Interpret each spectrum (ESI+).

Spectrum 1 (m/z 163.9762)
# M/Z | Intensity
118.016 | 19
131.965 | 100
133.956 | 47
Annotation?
Probably not a sample metabolite as such: iron adduct ion, FeC3H8O4+. A better scan would help confirm this. Retention 17.8 min.

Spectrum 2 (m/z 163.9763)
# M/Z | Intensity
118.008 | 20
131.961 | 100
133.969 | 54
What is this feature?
Reads as inorganic or metal-containing ion. A better scan would help confirm this. Retention 17.8 min.

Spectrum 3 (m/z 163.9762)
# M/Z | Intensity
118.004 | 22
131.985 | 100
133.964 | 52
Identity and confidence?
Reads as inorganic or metal-containing ion. A better scan would help confirm this. Retention 17.8 min.

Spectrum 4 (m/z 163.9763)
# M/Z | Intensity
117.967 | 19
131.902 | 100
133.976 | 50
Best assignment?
Reads as inorganic or metal-containing ion. Retention 17.8 min.

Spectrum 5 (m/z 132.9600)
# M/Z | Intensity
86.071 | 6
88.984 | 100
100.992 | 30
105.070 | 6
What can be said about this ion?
Reads as inorganic or metal-containing ion. A better scan would help confirm this. Retention 17.8 min.

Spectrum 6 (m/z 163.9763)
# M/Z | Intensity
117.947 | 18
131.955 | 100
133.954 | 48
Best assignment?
Reads as inorganic or metal-containing ion. A better scan would help confirm this. Retention 17.8 min.

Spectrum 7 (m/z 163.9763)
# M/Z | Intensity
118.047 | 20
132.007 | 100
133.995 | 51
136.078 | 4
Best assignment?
Reads as inorganic or metal-containing ion. A better scan would help confirm this. Retention 17.9 min.

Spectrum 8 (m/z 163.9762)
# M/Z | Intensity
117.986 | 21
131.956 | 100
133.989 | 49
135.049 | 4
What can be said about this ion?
Reads as inorganic or metal-containing ion. A better scan would help confirm this. Retention 17.9 min.

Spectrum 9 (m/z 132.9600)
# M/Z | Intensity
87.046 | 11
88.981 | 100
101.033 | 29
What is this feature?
Reads as inorganic or metal-containing ion. A better scan would help confirm this. Retention 17.9 min.

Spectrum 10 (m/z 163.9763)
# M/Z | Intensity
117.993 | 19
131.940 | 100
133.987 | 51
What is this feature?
Reads as inorganic or metal-containing ion. A better scan would help confirm this. Retention 17.9 min.

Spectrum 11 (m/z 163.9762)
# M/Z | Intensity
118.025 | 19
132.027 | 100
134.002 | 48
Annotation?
Reads as inorganic or metal-containing ion. A better scan would help confirm this. Retention 17.9 min.

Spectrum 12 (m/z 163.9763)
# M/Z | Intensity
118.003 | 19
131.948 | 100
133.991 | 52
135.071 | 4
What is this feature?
Reads as inorganic or metal-containing ion. A better scan would help confirm this. Retention 17.9 min.

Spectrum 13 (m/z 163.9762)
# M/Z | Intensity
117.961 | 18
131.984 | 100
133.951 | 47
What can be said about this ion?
Probably not a sample metabolite as such: nickel adduct ion, NiC7H6O+. A better scan would help confirm this. Retention 17.9 min.

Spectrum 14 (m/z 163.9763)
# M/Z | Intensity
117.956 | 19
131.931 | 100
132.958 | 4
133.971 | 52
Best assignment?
Reads as inorganic or metal-containing ion. Retention 18.0 min.

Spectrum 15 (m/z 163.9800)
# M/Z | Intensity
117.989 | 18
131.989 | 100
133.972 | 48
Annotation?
Probably not a sample metabolite as such: chromium adduct ion, CrC5H6NO2+. A better scan would help confirm this. Retention 18.0 min.

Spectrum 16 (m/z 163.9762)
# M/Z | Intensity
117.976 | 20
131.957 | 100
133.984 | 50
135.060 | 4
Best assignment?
Reads as inorganic or metal-containing ion. A better scan would help confirm this. Retention 18.0 min.

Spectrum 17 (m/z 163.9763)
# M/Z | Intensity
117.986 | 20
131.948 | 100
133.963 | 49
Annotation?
Reads as inorganic or metal-containing ion. A better scan would help confirm this. Retention 18.0 min.

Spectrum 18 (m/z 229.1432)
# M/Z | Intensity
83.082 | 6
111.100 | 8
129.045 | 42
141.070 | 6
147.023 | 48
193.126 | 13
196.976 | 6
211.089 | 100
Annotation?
Composition C12H21O4+; not identified further. A better scan would help confirm this. Much of the strong signal is not assigned to this ion. Retention 18.0 min.

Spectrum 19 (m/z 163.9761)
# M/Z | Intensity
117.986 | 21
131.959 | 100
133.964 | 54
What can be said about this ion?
Probably not a sample metabolite as such: iron adduct ion, FeC3H8O4+. A better scan would help confirm this. Retention 18.0 min.

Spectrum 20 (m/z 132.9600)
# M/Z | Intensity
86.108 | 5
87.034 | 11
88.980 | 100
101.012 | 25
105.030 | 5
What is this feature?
Reads as inorganic or metal-containing ion. A better scan would help confirm this. Retention 18.1 min.

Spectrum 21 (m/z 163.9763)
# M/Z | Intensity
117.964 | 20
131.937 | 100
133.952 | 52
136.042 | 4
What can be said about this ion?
Reads as inorganic or metal-containing ion. A better scan would help confirm this. Retention 18.1 min.

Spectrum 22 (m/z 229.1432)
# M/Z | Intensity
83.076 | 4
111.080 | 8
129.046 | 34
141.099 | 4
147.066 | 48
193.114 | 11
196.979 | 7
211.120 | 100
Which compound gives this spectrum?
Composition C12H21O4+; not identified further. A better scan would help confirm this. Much of the strong signal is not assigned to this ion. Retention 18.1 min.

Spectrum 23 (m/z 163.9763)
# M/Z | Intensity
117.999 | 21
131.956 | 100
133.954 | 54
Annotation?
Reads as inorganic or metal-containing ion. A better scan would help confirm this. Retention 18.1 min.

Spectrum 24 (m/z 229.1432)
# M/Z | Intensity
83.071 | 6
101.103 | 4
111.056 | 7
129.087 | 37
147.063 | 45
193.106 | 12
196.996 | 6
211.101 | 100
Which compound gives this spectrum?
Composition C12H21O4+; not identified further. A better scan would help confirm this. Much of the strong signal is not assigned to this ion. Retention 18.1 min.

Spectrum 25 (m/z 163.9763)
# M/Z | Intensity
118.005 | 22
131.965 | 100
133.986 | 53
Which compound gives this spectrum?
Probably not a sample metabolite as such: iron adduct ion, FeC3H8O4+. A better scan would help confirm this. Retention 18.1 min.

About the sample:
Organism or sample type: Homo sapiens
MS platform: LTQ Orbitrap Velos (Thermo Scientific)
Preparation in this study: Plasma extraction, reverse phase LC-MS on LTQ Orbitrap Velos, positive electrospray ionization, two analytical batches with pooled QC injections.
Sample metadata: material: maternal plasma
Project: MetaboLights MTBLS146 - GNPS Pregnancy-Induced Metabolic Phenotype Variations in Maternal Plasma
